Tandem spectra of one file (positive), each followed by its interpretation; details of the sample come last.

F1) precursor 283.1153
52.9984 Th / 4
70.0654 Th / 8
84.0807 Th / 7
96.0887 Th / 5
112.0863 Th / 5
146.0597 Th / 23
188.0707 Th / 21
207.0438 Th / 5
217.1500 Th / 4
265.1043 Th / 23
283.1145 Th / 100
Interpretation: Neutral losses: H2O to 265.1043. By mass alone: 112.0863 C5H10N3+, 84.0807 C5H10N+, 70.0654 C4H8N+. Often a marker: 84.0807 (lysine or pipecolate immonium), 70.0654 (proline immonium); isomers are possible. Retention 2.3 min.

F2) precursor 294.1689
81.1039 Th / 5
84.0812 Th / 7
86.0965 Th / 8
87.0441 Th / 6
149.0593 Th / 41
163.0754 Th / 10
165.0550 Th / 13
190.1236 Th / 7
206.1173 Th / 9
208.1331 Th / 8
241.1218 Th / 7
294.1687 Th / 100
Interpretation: Best ion formula, uncertain: C16H24NO4+. Retention 2.4 min.
Peak formulas, by exact mass: 84.0812 C5H10N+; 86.0965 C5H12N+; 87.0441 C4H7O2+; 149.0593 C9H9O2+; 163.0754 C10H11O2+; 165.0550 C9H9O3+; 206.1173 C12H16NO2+ (C4H8O2 lost); 208.1331 C12H18NO2+ (C4H6O2 lost); 241.1218 C16H17O2+ (2 H2O + NH3 lost); 294.1687 C16H24NO4+ precursor

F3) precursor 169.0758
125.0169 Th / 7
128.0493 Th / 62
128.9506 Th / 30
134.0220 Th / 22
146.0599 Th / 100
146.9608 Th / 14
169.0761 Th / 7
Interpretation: Probably not a sample metabolite as such: calcium adduct ion, CaC5H13N4+. Retention 2.4 min.

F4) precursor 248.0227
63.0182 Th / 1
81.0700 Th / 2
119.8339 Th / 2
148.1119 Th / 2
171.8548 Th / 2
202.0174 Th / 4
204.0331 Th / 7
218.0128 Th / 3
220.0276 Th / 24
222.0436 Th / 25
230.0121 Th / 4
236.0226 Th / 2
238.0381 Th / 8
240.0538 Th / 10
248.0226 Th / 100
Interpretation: Probably not a sample metabolite as such: calcium adduct ion, CaC10H10NO4+. Retention 2.4 min.

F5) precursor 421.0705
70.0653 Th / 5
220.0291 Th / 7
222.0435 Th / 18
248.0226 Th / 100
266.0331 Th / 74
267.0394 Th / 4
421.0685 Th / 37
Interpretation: By mass alone: 70.0653 C4H8N+. Formula candidates: C18H17N2O8S+ 0.20. Retention 2.4 min.

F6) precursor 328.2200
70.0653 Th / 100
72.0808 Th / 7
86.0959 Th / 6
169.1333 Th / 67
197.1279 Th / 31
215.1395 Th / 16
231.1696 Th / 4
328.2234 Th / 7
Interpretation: Ion C16H30N3O4+, likely [M+H]+ of C16H29N3O4; structure open. Retention 2.4 min.
Peak formulas, by exact mass: 70.0653 C4H8N+; 72.0808 C4H10N+; 86.0959 C5H12N+; 169.1333 C9H17N2O+; 197.1279 C10H17N2O2+; 215.1395 C10H19N2O3+; 231.1696 C11H23N2O3+ (C5H7NO lost); 328.2234 C16H30N3O4+ precursor
Possible structures for C16H29N3O4 [M+H]+ (probability): 0.06 Diprotin B, CC(C)CC(NC(=O)C1CCCN1C(=O)C(N)C(C)C)C(=O)O; 0.05 Pro-Val-Ile, CCC(C)C(NC(=O)C(NC(=O)C1CCCN1)C(C)C)C(=O)O; 0.04 CCC(C)C(NC(=O)C1CCCN1C(=O)C(N)C(C)C)C(=O)O; 0.85 none of these

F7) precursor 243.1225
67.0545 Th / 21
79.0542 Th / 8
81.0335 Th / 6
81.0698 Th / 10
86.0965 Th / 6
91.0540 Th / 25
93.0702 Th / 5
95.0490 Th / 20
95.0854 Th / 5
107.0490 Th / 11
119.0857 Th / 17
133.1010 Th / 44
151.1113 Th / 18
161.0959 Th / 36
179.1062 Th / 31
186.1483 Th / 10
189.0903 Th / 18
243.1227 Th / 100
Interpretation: Neutral losses: 3 H2O to 189.0903, CH2O2 + H2O to 179.1062, C6H10O5 to 81.0698. By mass alone: 133.1010 C10H13+, 119.0857 C9H11+, 107.0490 C7H7O+, 95.0854 C7H11+, 95.0490 C6H7O+, 93.0702 C7H9+, 91.0540 C7H7+, 86.0965 C5H12N+, 81.0698 C6H9+, 81.0335 C5H5O+, 79.0542 C6H7+, 67.0545 C5H7+. Often a marker: 91.0540 (benzyl or tropylium); isomers are possible. Retention 2.4 min.

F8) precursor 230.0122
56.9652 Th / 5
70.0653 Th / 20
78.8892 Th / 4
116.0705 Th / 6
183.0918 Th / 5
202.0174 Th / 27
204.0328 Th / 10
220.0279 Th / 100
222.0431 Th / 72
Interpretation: Neutral losses: CO to 202.0174. Retention 2.4 min.

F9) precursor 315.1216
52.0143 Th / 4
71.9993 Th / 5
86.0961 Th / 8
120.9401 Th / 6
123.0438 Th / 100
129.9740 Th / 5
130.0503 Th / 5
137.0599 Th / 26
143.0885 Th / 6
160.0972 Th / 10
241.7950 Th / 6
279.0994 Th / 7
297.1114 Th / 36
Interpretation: Ion C18H19O5+, likely [M+H]+ of C18H18O5; structure open. Retention 2.4 min.
Peak formulas, by exact mass: 123.0438 C7H7O2+; 137.0599 C8H9O2+; 297.1114 C18H17O4+ (H2O lost)

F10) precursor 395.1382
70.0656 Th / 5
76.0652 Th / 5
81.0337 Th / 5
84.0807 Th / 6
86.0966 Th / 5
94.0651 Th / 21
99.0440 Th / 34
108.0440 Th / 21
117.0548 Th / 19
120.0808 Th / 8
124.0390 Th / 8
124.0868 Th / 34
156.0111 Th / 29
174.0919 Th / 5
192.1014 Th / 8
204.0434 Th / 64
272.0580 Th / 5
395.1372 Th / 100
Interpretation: Ion C17H23N4O5S+, likely [M+H]+ of C17H22N4O5S; structure open. A better scan would help confirm this. Retention 2.4 min.
Peak formulas, by exact mass: 70.0656 C4H8N+; 81.0337 C5H5O+; 84.0807 C5H10N+; 86.0966 C5H12N+; 94.0651 C6H8N+; 99.0440 C5H7O2+; 108.0440 C6H6NO+; 117.0548 C5H9O3+; 120.0808 C8H10N+; 124.0390 C6H6NO2+; 124.0868 C6H10N3+; 156.0111 C6H6NO2S+; 174.0919 C11H12NO+; 192.1014 C11H14NO2+; 272.0580 C11H14NO5S+; 395.1372 C17H23N4O5S+ precursor

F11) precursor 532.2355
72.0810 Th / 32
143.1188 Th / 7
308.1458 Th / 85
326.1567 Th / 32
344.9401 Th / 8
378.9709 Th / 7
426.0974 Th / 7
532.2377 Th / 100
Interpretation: By mass alone: 72.0810 C4H10N+. Formula candidates: C28H38NO7S+ 0.45. Retention 2.5 min.

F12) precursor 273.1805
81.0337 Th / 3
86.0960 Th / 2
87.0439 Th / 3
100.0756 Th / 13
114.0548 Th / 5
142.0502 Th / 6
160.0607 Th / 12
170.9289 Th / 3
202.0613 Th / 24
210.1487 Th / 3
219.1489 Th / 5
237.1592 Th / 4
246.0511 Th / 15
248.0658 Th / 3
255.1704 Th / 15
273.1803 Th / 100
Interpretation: Best ion formula, uncertain: C13H25N2O4+. A better scan would help confirm this. Retention 2.5 min.
Peak formulas, by exact mass: 81.0337 C5H5O+; 86.0960 C5H12N+; 87.0439 C4H7O2+; 100.0756 C5H10NO+; 114.0548 C5H8NO2+; 142.0502 C6H8NO3+; 160.0607 C6H10NO4+; 210.1487 C12H20NO2+ (CH5NO2 lost); 219.1489 C13H19N2O+ (3 H2O lost); 237.1592 C13H21N2O2+ (2 H2O lost); 255.1704 C13H23N2O3+ (H2O lost); 273.1803 C13H25N2O4+ precursor

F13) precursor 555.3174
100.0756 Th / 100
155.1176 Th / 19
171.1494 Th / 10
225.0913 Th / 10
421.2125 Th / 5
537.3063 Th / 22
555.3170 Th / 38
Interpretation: Best ion formula, uncertain: C30H43N4O6+. A better scan would help confirm this. Retention 2.5 min.
Peak formulas, by exact mass: 100.0756 C5H10NO+; 155.1176 C8H15N2O+; 171.1494 C9H19N2O+; 225.0913 C15H13O2+; 421.2125 C25H29N2O4+; 537.3063 C30H41N4O5+ (H2O lost); 555.3170 C30H43N4O6+ precursor

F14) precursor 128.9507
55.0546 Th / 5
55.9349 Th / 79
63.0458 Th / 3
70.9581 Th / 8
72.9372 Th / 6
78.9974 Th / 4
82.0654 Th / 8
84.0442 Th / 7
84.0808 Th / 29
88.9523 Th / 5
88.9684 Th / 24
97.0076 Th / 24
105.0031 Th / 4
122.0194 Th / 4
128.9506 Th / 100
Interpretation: Likely inorganic or metal-containing ion. Retention 2.5 min.

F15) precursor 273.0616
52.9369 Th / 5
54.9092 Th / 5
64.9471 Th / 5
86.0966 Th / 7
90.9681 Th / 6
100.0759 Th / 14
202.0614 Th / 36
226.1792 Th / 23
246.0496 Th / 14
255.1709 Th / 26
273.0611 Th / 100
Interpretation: Best ion formula, uncertain: C12H9N4O4+. A better scan would help confirm this. Retention 2.5 min.

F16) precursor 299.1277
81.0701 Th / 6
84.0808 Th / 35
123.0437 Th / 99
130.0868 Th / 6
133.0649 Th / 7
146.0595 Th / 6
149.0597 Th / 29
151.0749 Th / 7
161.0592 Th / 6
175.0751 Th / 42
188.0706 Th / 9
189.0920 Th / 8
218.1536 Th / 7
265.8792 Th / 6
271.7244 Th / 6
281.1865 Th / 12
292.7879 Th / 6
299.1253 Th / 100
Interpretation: By mass alone: 130.0868 C6H12NO2+, 84.0808 C5H10N+, 81.0701 C6H9+. Often a marker: 84.0808 (lysine or pipecolate immonium); isomers are possible. Retention 2.5 min.

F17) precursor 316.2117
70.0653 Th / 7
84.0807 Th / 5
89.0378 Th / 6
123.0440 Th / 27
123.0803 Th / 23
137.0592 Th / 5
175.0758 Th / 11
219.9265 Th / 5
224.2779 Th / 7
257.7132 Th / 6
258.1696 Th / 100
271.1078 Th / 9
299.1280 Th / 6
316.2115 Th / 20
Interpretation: Best ion formula, uncertain: C16H30NO5+. Retention 2.5 min.
Peak formulas, by exact mass: 70.0653 C4H8N+; 84.0807 C5H10N+; 89.0378 C7H5+; 123.0440 C7H7O2+; 123.0803 C8H11O+; 137.0592 C8H9O2+; 258.1696 C13H24NO4+ (C3H6O lost); 316.2115 C16H30NO5+ precursor

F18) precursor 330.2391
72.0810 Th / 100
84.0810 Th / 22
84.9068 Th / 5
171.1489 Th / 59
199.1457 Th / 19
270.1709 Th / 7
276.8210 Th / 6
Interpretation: Ion C16H32N3O4+, likely [M+H]+ of C16H31N3O4; structure open. Retention 2.5 min.
Peak formulas, by exact mass: 72.0810 C4H10N+; 84.0810 C5H10N+; 171.1489 C9H19N2O+; 270.1709 C14H24NO4+ (C2H8N2 lost)
Possible structures for C16H31N3O4 [M+H]+ (probability): 0.29 Val-Val-Leu, CC(C)CC(NC(=O)C(NC(=O)C(N)C(C)C)C(C)C)C(=O)O; 0.18 Val-Val-Ile, CCC(C)C(NC(=O)C(NC(=O)C(N)C(C)C)C(C)C)C(=O)O; 0.53 none of these

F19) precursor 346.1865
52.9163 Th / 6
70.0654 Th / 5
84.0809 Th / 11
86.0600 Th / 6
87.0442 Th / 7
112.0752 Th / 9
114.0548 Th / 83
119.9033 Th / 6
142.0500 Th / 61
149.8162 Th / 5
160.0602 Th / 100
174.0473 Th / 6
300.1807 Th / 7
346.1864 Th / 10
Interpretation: By mass alone: 142.0500 C6H8NO3+, 114.0548 C5H8NO2+, 87.0442 C4H7O2+, 86.0600 C4H8NO+, 84.0809 C5H10N+, 70.0654 C4H8N+. Retention 2.6 min.

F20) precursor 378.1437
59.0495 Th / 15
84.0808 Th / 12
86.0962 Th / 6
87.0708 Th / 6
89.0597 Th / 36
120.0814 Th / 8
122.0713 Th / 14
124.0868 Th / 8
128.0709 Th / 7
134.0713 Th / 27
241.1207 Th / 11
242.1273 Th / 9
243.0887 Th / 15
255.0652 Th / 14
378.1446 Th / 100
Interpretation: Formula candidates: C21H20N3O4+ 0.67. The first would be C21H19N3O4 as [M+H]+. If C21H20N3O4+: fragments: 255.0652 C15H11O4+, 134.0713 C7H8N3+, 128.0709 C6H10NO2+, 124.0868 C6H10N3+, 122.0713 C6H8N3+, 120.0814 C8H10N+, 86.0962 C5H12N+, 84.0808 C5H10N+, 59.0495 C3H7O+. Retention 2.6 min.

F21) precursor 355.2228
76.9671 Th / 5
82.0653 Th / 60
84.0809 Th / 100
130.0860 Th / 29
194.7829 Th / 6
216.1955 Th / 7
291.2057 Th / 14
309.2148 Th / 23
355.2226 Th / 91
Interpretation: Best ion formula, uncertain: C18H31N2O5+. A better scan would help confirm this. Retention 2.6 min.
Peak formulas, by exact mass: 82.0653 C5H8N+; 84.0809 C5H10N+; 130.0860 C6H12NO2+; 216.1955 C12H26NO2+; 291.2057 C17H27N2O2+ (CH2O2 + H2O lost); 355.2226 C18H31N2O5+ precursor

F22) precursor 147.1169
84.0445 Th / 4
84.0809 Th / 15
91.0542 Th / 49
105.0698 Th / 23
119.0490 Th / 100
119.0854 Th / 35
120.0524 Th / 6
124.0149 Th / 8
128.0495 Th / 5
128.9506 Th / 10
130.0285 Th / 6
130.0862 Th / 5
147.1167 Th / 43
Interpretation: Neutral losses: C2H4 to 119.0854, C3H6 to 105.0698, C4H8 to 91.0542. By mass alone: 119.0854 C9H11+, 105.0698 C8H9+, 91.0542 C7H7+. Often a marker: 91.0542 (benzyl or tropylium); isomers are possible. Retention 2.6 min.

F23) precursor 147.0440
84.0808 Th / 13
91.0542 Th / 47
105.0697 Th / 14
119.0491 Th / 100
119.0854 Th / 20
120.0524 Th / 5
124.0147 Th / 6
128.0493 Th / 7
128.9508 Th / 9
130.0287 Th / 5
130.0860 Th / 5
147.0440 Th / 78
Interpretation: Neutral losses: CO to 119.0491. By mass alone: 91.0542 C7H7+, 84.0808 C5H10N+. Often a marker: 91.0542 (benzyl or tropylium); isomers are possible. Retention 2.6 min.

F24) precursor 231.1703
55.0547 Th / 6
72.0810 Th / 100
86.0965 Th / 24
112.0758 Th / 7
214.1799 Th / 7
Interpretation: Ion C11H23N2O3+, likely [M+H]+ of C11H22N2O3; structure open. Retention 2.7 min.
Peak formulas, by exact mass: 55.0547 C4H7+; 72.0810 C4H10N+; 86.0965 C5H12N+; 112.0758 C6H10NO+
Possible structures for C11H22N2O3 [M+H]+ (probability): 0.12 Valylleucine, CC(C)CC(NC(=O)C(N)C(C)C)C(=O)O; 0.07 ValylIsoleucine, CCC(C)C(NC(=O)C(N)C(C)C)C(=O)O; 0.81 none of these

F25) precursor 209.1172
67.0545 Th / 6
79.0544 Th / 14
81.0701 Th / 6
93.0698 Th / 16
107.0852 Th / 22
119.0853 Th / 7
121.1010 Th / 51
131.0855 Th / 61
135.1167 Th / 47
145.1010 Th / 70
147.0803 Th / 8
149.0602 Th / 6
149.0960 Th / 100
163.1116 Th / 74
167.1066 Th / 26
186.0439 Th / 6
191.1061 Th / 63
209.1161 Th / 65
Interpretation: [M+H-H2O]+ of C12H18O4; a weak lead is 12-hydroxyjasmonic acid, O=C(O)CC1CCC(=O)C1CC=CCCO or something close to it. Retention 2.7 min.
Peak formulas, by exact mass: 67.0545 C5H7+; 79.0544 C6H7+; 81.0701 C6H9+; 93.0698 C7H9+; 107.0852 C8H11+; 119.0853 C9H11+ (C3H6O3 lost); 121.1010 C9H13+ (C3H4O3 lost); 131.0855 C10H11+ (C2H6O3 lost); 135.1167 C10H15+ (C2H2O3 lost); 145.1010 C11H13+ (CH2O2 + H2O lost); 147.0803 C10H11O+ (C2H6O2 lost); 149.0602 C9H9O2+ (C3H8O lost); 149.0960 C10H13O+ (C2H4O2 lost); 163.1116 C11H15O+ (CH2O2 lost); 167.1066 C10H15O2+ (C2H2O lost); 191.1061 C12H15O2+ (H2O lost); 209.1161 C12H17O3+ precursor
Possible structures for C12H18O4 [M+H-H2O]+ (probability): 0.22 12-hydroxyjasmonic acid, O=C(O)CC1CCC(=O)C1CC=CCCO; 0.06 4'-hydroxyjasmonic acid, CC(O)C=CCC1C(=O)CCC1CC(=O)O; 0.72 none of these

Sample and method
Source: Mus musculus
Instrument: Q Exactive
Run details: strain: C57BL/6N; latitude and longitude as deposited: 42.06 N, 87.67 W; extract: methanol-water (1:1); material: stool; method: C18 reverse phase, positive mode, Q Exactive; sleep: ad libitum; treatment: BBS (control); time: necropsy
Title: ONR Primary - Stool
